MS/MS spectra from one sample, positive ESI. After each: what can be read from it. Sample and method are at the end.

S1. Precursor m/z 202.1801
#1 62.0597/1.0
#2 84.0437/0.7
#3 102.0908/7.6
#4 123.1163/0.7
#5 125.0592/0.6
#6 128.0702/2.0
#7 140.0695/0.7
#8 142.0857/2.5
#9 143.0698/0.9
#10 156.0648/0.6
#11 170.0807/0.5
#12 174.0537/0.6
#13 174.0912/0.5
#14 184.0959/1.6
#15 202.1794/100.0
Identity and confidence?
By mass alone: 102.0908 C5H12NO+, 62.0597 C2H8NO+. Eluted at 0.8 min.

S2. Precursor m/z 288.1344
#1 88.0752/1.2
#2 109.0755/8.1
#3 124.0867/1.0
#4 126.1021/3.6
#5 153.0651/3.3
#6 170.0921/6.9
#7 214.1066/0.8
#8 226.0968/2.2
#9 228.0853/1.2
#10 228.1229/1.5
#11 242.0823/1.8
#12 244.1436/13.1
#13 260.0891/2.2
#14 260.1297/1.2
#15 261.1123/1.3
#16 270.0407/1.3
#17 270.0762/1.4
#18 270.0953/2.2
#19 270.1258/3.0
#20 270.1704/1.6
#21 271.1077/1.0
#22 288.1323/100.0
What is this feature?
Neutral losses: CO2 to 244.1436. By mass alone: 153.0651 C7H9N2O2+, 126.1021 C6H12N3+, 124.0867 C6H10N3+, 109.0755 C6H9N2+, 88.0752 C4H10NO+. Eluted at 2.1 min.

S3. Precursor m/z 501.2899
#1 87.0435/100.0 (C4H7O2+)
#2 89.0591/30.0 (C4H9O2+)
#3 131.0333/25.3 (C5H7O4+)
#4 131.0699/4.4 (C6H11O3+)
#5 133.0855/21.4
#6 177.1130/3.6
#7 501.2882/7.9 (C22H45O12+ (precursor))
What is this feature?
Tentative composition C22H45O12+. Confidence 0.53. Eluted at 4.5 min.
Chance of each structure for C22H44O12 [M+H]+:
- 13% COC(=O)CCOCCOCCOCCOCCOCCOCCOCCOCCOCCO
- 87% none of these

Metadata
Source given for the study: environmental samples
Instrument: LTQ Orbitrap Elite
Material: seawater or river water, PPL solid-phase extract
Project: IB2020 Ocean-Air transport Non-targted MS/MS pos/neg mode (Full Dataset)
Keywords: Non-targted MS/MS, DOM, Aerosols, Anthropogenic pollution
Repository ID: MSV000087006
